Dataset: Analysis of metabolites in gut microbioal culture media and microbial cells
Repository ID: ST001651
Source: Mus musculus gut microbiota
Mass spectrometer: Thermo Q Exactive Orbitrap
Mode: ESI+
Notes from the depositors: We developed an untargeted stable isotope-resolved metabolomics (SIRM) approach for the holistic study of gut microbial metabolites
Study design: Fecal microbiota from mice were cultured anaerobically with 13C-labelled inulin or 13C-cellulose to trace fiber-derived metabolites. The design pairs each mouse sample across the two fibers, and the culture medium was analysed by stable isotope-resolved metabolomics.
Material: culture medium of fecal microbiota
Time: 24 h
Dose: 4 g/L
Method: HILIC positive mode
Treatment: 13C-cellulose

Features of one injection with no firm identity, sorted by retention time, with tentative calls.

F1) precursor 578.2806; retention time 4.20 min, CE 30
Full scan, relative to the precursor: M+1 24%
70.0659/0.095 "C4H8N+"
72.0815/0.068 "C4H10N+"
86.0970/0.516 "C5H12N+"
89.1078/0.069 "C4H13N2+"
116.0708/0.524 "C5H10NO2+"
131.1179/0.035
132.1019/0.134 "C6H14NO2+"
136.0756/1.000 "C8H10NO+"
137.0789/0.086
141.0658/0.047 "C6H9N2O2+"
159.0762/0.067 "C6H11N2O3+"
183.1127/0.040 "C9H15N2O2+"
187.0713/0.075 "C7H11N2O4+"
201.1231/0.043 "C9H17N2O3+"
204.1382/0.092 "C13H18NO+"
207.1126/0.100 "C11H15N2O2+"
229.1180/0.520 "C10H17N2O4+"
230.1217/0.057
249.1593/0.127 "C14H21N2O2+"
254.1494/0.072 "C12H20N3O3+"
255.1335/0.037
272.1601/0.090 "C12H22N3O4+"
279.1336/0.297 "C14H19N2O4+"
280.1375/0.044
283.1285/0.043 "C13H19N2O5+"
300.1550/0.302 "C13H22N3O5+"
301.1585/0.056
304.1291/0.031
305.1131/0.103 "C15H17N2O5+"
322.1390/0.053 "C15H20N3O5+"
347.1595/0.116
350.1341/0.116 "C16H20N3O6+"
417.2122/0.040
418.1959/0.079
435.2232/0.208 "C21H31N4O6+"
436.2262/0.064
Identity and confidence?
Tentatively CC(C)CC(NC(=O)C(CC(=O)O)NC(=O)C(N)Cc1ccc(O)cc1)C(=O)NC(C)C(=O)N1CCCC1C(=O)O or a related isomer (C27H39N5O9, [M+H]+). Estimated probability 0.52.

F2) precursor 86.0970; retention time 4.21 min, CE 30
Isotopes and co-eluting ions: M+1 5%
53.0031/0.012
56.0503/0.011
57.0582/0.073
58.0660/0.033 "C3H8N+"
69.0706/0.433 "C5H9+"
70.0740/0.028
84.0813/0.010
86.0970/1.000 "C5H12N+ precursor"
What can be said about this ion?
Ion C5H12N+, likely [M+H]+ of C5H11N; structure open. Estimated probability 0.82.

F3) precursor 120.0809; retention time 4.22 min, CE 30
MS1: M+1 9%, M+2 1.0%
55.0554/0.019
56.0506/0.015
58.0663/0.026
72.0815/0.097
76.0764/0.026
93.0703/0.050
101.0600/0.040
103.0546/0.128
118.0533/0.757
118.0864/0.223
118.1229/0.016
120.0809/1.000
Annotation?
The ion is C8H10N+. A better scan would help confirm this.

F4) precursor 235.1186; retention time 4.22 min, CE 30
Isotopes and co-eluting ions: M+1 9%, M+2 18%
60.0453/0.038 "C2H6NO+"
70.0659/0.066 "C4H8N+"
82.0529/0.010
104.0532/0.011
107.0607/0.006
110.0715/0.095 "C5H8N3+"
111.0748/0.006
114.0915/0.006 "C6H12NO+"
123.0554/0.038 "C6H7N2O+"
133.0318/0.011
138.0661/0.016 "C6H8N3O+"
143.0815/0.019 "C6H11N2O2+"
146.0270/0.010
150.0583/0.058
151.0501/0.039 "C7H7N2O2+"
160.0967/0.005
162.1024/0.036 "C9H12N3+"
165.1021/0.008 "C9H13N2O+"
166.0610/0.050 "C7H8N3O2+"
171.0763/0.008
175.9834/0.010
188.1280/0.019
189.9989/0.009
190.0973/0.011 "C10H12N3O+"
193.0970/0.155 "C10H13N2O2+"
194.1006/0.009
205.1080/0.010 "C10H13N4O+"
207.1239/0.044 "C10H15N4O+"
208.1079/0.011 "C10H14N3O2+"
212.0342/0.006
217.1080/0.011 "C11H13N4O+"
217.9939/0.021
218.0920/0.007 "C11H12N3O2+"
219.0761/0.018
233.1028/0.010
235.1186/1.000 "C11H15N4O2+ precursor"
Which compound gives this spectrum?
Tentatively Cyclo(his-pro), O=C1C(Cc2cnc[nH]2)N=C(O)C2CCCN12 (C11H14N4O2, [M+H]+). Likely class: Carboxylic acids and derivatives. Estimated probability 0.63.
Candidates for C11H14N4O2 [M+H]+, with the chance of each: Cyclo(his-pro), O=C1C(Cc2cnc[nH]2)N=C(O)C2CCCN12 (0.63); something else (0.37)

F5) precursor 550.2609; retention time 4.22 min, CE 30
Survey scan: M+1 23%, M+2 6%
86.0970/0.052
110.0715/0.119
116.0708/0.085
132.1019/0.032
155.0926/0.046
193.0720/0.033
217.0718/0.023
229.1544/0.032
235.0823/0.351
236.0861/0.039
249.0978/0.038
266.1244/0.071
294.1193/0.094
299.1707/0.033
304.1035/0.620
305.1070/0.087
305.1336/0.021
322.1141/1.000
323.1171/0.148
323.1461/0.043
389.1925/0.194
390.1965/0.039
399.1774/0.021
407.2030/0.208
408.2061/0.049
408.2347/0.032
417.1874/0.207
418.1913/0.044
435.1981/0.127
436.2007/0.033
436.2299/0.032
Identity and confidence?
Fragments with one fitting formula: 116.0708 C5H10NO2+, 86.0970 C5H12N+. No confident formula. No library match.

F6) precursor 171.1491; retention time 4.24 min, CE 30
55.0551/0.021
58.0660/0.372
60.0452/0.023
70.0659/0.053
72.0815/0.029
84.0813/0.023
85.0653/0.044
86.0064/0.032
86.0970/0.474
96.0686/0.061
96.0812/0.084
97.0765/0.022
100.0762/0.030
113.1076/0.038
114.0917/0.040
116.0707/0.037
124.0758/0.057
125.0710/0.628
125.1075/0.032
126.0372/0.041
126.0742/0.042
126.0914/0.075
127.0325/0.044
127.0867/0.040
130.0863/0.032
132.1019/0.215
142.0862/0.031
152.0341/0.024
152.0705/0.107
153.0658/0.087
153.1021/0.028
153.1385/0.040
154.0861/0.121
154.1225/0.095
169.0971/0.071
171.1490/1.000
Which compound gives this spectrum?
Ion C9H19N2O+, likely [M+H]+ of C9H18N2O; structure open. The spectrum may be mixed.

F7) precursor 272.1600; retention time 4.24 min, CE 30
70.0659/0.372 "C4H8N+"
72.0815/0.047 "C4H10N+"
84.0813/0.040 "C5H10N+"
86.0969/0.031
110.0716/0.024
110.9394/0.041
112.0759/0.075 "C6H10NO+"
116.0708/0.026
127.0866/0.311 "C6H11N2O+"
128.0900/0.023
130.0652/0.030
136.0617/1.000
137.0650/0.253
138.0685/0.050
140.0705/0.051 "C7H10NO2+"
143.1178/0.063 "C7H15N2O+"
146.0269/0.035
154.0884/0.026
155.0813/0.237 "C7H11N2O2+"
169.1333/0.134 "C9H17N2O+"
171.0585/0.061
175.1076/0.023
182.0824/0.021
188.0705/0.060
197.0919/0.408 "C9H13N2O3+"
197.1282/0.031
198.0956/0.043
215.1388/0.070 "C10H19N2O3+"
226.0975/0.024
226.1546/0.048 "C11H20N3O2+"
227.0481/0.051
236.1024/0.038
254.2841/0.028
255.1334/0.033
256.1310/0.024
272.1599/0.028 "C12H22N3O4+ precursor"
Best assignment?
Ion C12H22N3O4+, likely [M+H]+ of C12H21N3O4; structure open. A better scan would help confirm this. Estimated probability 0.91. The spectrum may be mixed.

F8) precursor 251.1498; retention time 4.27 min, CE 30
70.0659/0.077 "C4H8N+"
86.0970/0.077 "C5H12N+"
95.0608/0.022 "C5H7N2+"
99.0557/0.147 "C4H7N2O+"
110.0715/0.333 "C5H8N3+"
115.0868/0.060 "C5H11N2O+"
125.0710/0.078 "C6H9N2O+"
136.0618/0.020
136.0756/0.041 "C8H10NO+"
138.0662/0.044 "C6H8N3O+"
153.0658/0.186 "C7H9N2O2+"
154.0690/0.023
166.0610/0.175 "C7H8N3O2+"
178.1337/0.122 "C10H16N3+"
185.0918/0.022
193.0970/0.229 "C10H13N2O2+"
204.1227/0.021
205.1081/0.136 "C10H13N4O+"
206.0922/0.186 "C10H12N3O2+"
206.1278/0.023
207.0874/0.068 "C9H11N4O2+"
208.1078/0.042 "C10H14N3O2+"
223.1550/0.204 "C11H19N4O+"
231.0979/0.061
232.0826/0.171
232.0998/0.028
233.1034/0.286
233.1385/0.021
234.0876/0.073
234.1071/0.035
234.1231/0.072 "C12H16N3O2+"
235.0823/0.020
236.1026/0.314
249.0977/0.029
249.1237/0.037
251.1498/1.000 "C12H19N4O2+ precursor"
Annotation?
Ion formula probably C12H19N4O2+. Estimated probability 0.65. The spectrum may be mixed.

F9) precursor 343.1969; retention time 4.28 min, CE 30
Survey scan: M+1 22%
70.0658/0.334 "C4H8N+"
72.0815/0.364 "C4H10N+"
84.0813/0.048 "C5H10N+"
86.0969/0.123 "C5H12N+"
115.0867/0.048 "C5H11N2O+"
116.0708/0.134 "C5H10NO2+"
118.0864/0.090 "C5H12NO2+"
127.0992/0.069
129.1022/0.145 "C6H13N2O+"
132.1018/0.085 "C6H14NO2+"
133.0607/0.085 "C4H9N2O3+"
141.1020/0.031 "C7H13N2O+"
152.9496/0.050
158.0633/0.066
162.0404/0.041 "C5H8NO5+"
178.9651/0.034
183.1491/0.048 "C10H19N2O+"
184.1078/0.053 "C8H14N3O2+"
190.0350/0.031
196.9757/0.030
208.1443/0.032 "C11H18N3O+"
211.1075/0.156 "C10H15N2O3+"
212.1027/0.048 "C9H14N3O3+"
226.1545/0.040 "C11H20N3O2+"
228.1704/0.133 "C11H22N3O2+"
230.1129/0.033 "C9H16N3O4+"
254.1494/0.260 "C12H20N3O3+"
255.1337/0.044 "C12H19N2O4+"
255.1532/0.031
272.1599/0.204 "C12H22N3O4+"
278.0334/0.032
296.0438/0.070
297.1918/0.045 "C14H25N4O3+"
325.1864/0.187 "C15H25N4O4+"
326.1895/0.034
343.1970/1.000 "C15H27N4O5+ precursor"
Annotation?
Ion formula probably C15H27N4O5+. Estimated probability 0.65.

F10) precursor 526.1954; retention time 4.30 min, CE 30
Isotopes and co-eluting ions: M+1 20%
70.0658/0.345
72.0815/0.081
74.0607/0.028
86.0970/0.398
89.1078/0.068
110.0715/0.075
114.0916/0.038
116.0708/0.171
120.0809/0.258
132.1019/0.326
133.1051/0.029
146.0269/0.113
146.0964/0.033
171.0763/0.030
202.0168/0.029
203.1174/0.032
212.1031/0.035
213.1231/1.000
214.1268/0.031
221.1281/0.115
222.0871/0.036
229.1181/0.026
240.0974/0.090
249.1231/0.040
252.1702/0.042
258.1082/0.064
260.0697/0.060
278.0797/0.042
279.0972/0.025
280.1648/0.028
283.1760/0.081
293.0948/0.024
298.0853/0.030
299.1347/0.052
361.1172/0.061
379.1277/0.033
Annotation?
Fragments with one fitting formula: 120.0809 C8H10N+, 116.0708 C5H10NO2+, 89.1078 C4H13N2+, 86.0970 C5H12N+, 72.0815 C4H10N+, 70.0658 C4H8N+. Commonly read as 120.0809 (phenylalanine immonium), 86.0970 (leucine or isoleucine immonium), 70.0658 (proline immonium), though other structures fit. No confident formula. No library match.

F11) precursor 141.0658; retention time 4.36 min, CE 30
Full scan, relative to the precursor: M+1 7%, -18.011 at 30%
81.0453/0.114 "C4H5N2+"
95.0608/0.071 "C5H7N2+"
123.0554/1.000 "C6H7N2O+"
124.0587/0.076
139.0716/0.038
141.0657/0.360 "C6H9N2O2+ precursor"
Identity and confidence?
Tentatively imidazole propionate, O=C(O)CCc1c[nH]cn1 (C6H8N2O2, [M+H]+). Estimated probability 0.52.
Candidates for C6H8N2O2 [M+H]+, with the chance of each: imidazole propionate, O=C(O)CCc1c[nH]cn1 (0.52); 2-(1,2-dihydropyrazin-2-yl)acetic acid, O=C(O)CC1C=NC=CN1 (0.05); something else (0.43)

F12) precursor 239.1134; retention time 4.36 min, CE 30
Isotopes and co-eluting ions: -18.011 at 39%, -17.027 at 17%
60.0452/0.405 "C2H6NO+"
70.0658/0.175 "C4H8N+"
84.0813/0.066 "C5H10N+"
96.0448/0.068 "C5H6NO+"
104.0531/0.112
110.0602/0.084 "C6H8NO+"
110.0715/0.115 "C5H8N3+"
122.0714/0.110 "C6H8N3+"
123.0554/0.127 "C6H7N2O+"
132.0807/0.166 "C9H10N+"
133.0318/0.103
143.0814/0.196 "C6H11N2O2+"
146.0963/0.111
150.0583/0.532
151.0210/0.097
151.0752/0.105
152.0540/0.080
167.0926/0.221 "C7H11N4O+"
167.1178/0.078 "C9H15N2O+"
178.0860/0.179
183.1127/0.072 "C9H15N2O2+"
192.0875/0.125
192.1016/0.725 "C9H12N4O+•"
193.1070/0.157
193.1333/0.284
194.1283/0.093
195.0874/0.630 "C8H11N4O2+"
195.1125/0.164
202.0973/0.067
219.0761/0.134
220.1077/0.263
221.1027/0.406 "C10H13N4O2+"
221.1280/0.086
237.0869/0.128
237.1226/0.111
239.1132/1.000 "C10H15N4O3+ precursor"
What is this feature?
Ion C10H15N4O3+, likely [M+H]+ of C10H14N4O3; structure open. Likely class: Carboxylic acids and derivatives. A better scan would help confirm this. Estimated probability 0.84.
Candidates for C10H14N4O3 [M+H]+, with the chance of each: CC(O)C1NC(=O)C(Cc2cnc[nH]2)NC1=O (in silico) (0.15); something else (0.85)

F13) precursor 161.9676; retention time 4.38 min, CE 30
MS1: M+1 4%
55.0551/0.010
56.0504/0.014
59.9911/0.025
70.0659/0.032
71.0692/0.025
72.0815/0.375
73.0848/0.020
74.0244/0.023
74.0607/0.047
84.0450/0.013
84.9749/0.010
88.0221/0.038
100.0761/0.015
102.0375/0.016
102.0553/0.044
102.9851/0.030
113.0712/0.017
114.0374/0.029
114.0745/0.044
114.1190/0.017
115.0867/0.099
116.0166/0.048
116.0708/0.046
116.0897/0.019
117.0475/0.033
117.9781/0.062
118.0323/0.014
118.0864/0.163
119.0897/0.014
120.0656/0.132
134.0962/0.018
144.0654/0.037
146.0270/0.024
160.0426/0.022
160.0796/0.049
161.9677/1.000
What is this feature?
Precursor loses CO2 to 117.9781. No confident formula. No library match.

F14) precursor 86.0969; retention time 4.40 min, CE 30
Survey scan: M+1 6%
56.0503/0.021
57.0582/0.125
58.0660/0.045 "C3H8N+"
69.0342/0.019
69.0706/0.603 "C5H9+"
70.0740/0.033
86.0969/1.000 "C5H12N+ precursor"
What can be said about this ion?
Ion C5H12N+, likely [M+H]+ of C5H11N; structure open. Estimated probability 0.82.

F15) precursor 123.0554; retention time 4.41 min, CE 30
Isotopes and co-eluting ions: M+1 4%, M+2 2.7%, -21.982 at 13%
74.0066/0.027
76.0948/0.044
81.0453/0.549 "C4H5N2+"
81.0704/0.012
82.0486/0.028
94.0656/0.014
95.0608/0.284 "C5H7N2+"
96.0448/0.075 "C5H6NO+"
96.0641/0.019
104.0579/0.030
121.0842/0.193
123.0554/1.000 "C6H7N2O+ precursor"
Best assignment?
Ion C6H7N2O+, likely [M+H]+ of C6H6N2O; structure open. Estimated probability 0.87.
Candidates, with the chance of each: 2-Acetylpyrazine, CC(=O)c1cnccn1 as [M+H]+ (0.30); imidazole propionate, O=C(O)CCc1c[nH]cn1 as [M+H-H2O]+ (0.07); something else (0.63)
